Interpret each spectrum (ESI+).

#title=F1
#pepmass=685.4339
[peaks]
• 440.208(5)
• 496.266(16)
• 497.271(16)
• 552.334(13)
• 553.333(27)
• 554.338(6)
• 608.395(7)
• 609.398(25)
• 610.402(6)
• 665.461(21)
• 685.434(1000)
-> Best ion formula, uncertain: C42H63NaO4P+. Another ion of the same compound would help confirm this. RT 10.9 min.

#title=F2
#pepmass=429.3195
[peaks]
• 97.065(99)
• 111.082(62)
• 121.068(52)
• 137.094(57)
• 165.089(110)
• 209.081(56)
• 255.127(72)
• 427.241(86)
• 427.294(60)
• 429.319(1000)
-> Best ion formula, uncertain: C24H45O6+. A better scan would help confirm this. RT 10.3 min.

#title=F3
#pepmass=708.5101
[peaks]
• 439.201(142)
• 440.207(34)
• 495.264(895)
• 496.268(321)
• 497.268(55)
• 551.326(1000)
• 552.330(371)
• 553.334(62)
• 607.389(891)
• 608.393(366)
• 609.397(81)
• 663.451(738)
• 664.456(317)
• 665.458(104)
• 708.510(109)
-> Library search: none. Formula candidates: C46H66N3O3+ 0.14. Mass differences fit C2H7N to 663.451. RT 10.9 min.

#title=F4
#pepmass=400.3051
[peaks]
• 89.059(244)
• 121.064(1000) (C8H9O+)
• 165.092(793) (C10H13O2+)
• 197.074(207)
• 233.190(303)
• 271.154(528) (C14H23O5+)
-> [M+NH4]+ of C22H38O5; best candidate, uncertain: Triton X-45(n=4), CC(C)(C)CC(C)(C)c1ccc(OCCOCCOCCOCCO)cc1. Confidence 0.68. RT 11.9 min.
Candidates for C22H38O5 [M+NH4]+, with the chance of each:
- Triton X-45(n=4), CC(C)(C)CC(C)(C)c1ccc(OCCOCCOCCOCCO)cc1: 68%
- something else: 32%

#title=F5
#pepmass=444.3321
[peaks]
• 89.058(188)
• 91.054(215) (C7H7+)
• 121.064(1000) (C8H9O+)
• 123.040(183)
• 133.085(294)
• 147.077(262)
• 165.091(383) (C10H13O2+)
• 181.085(196)
• 233.188(675)
• 277.209(294)
• 299.161(267)
• 315.180(589) (C16H27O6+)
-> Likely formula C24H42O6 ([M+NH4]+, ion C24H46NO6+). A better scan would help confirm this. Confidence 0.85. RT 10.7 min.
Candidates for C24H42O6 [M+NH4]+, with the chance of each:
- CC(C)(C)CC(C)(C)c1ccc(OCCOCCOCCOCCOCCO)cc1: 24%
- CCCCCCCCc1ccc(OCCOCCOCCOCCOCCO)cc1: 3%
- something else: 73%

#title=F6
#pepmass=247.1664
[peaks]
• 107.060(61) (C6H7N2+)
• 124.086(1000) (C6H10N3+)
• 125.089(82)
• 148.085(253)
• 149.092(31)
• 165.114(108) (C8H13N4+ (C4H6N2 lost))
• 245.096(31)
-> Best ion formula, uncertain: C12H19N6+. Confidence 0.74. RT 12.1 min.

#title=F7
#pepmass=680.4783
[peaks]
• 383.141(35)
• 439.201(222) (C26H32O4P+)
• 440.207(64)
• 495.265(976) (C30H40O4P+)
• 496.268(332)
• 497.271(53)
• 551.328(1000) (C34H48O4P+)
• 552.331(372)
• 553.333(72)
• 607.390(864) (C38H56O4P+ (C4H11N lost))
• 608.393(357)
• 609.396(80)
• 663.453(556) (C42H64O4P+ (NH3 lost))
• 664.455(277)
• 665.459(61)
-> Likely Tris(2,4-di-tert-butylphenyl)phosphate, CC(C)(C)c1ccc(OP(=O)(Oc2ccc(C(C)(C)C)cc2C(C)(C)C)Oc2ccc(C(C)(C)C)cc2C(C)(C)C)c(C(C)(C)C)c1 (C42H63O4P, [M+NH4]+). Class: Organic phosphoric acids and derivatives. Confidence 0.80. RT 10.9 min.
Candidates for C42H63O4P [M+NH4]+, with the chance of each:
- Tris(2,4-di-tert-butylphenyl)phosphate, CC(C)(C)c1ccc(OP(=O)(Oc2ccc(C(C)(C)C)cc2C(C)(C)C)Oc2ccc(C(C)(C)C)cc2C(C)(C)C)c(C(C)(C)C)c1: 80%
- something else: 20%

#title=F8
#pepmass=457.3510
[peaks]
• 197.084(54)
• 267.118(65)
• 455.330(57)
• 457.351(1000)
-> Best ion formula, uncertain: C26H49O6+. A better scan would help confirm this. RT 11.5 min.

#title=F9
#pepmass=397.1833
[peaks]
• 121.065(1000) (C8H9O+)
• 123.043(470) (C7H7O2+)
• 165.091(383) (C10H13O2+)
• 181.086(380) (C10H13O3+)
• 207.100(365) (C10H16NaO3+)
• 209.077(320)
• 211.095(266)
• 269.137(308) (C12H22NaO5+)
• 271.152(383)
• 283.117(243) (C14H19O6+)
-> Likely formula C18H30O8 ([M+Na]+, ion C18H30NaO8+). A better scan would help confirm this. Confidence 0.89. RT 12.1 min.

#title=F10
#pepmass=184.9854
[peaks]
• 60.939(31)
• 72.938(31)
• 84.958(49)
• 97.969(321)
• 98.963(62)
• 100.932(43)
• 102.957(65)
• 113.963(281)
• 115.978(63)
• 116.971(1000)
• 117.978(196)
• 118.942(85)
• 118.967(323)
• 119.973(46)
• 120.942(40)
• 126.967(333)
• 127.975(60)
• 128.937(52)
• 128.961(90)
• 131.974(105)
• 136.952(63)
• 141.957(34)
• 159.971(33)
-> Reads as inorganic or metal-containing ion. Confidence 0.80. RT 12.2 min.

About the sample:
Species: Homo sapiens
Acquired on: maXis
Sample: treatment: flash freeze; material: urine
Data set: Urine Storage Study 5.16.22
Accession: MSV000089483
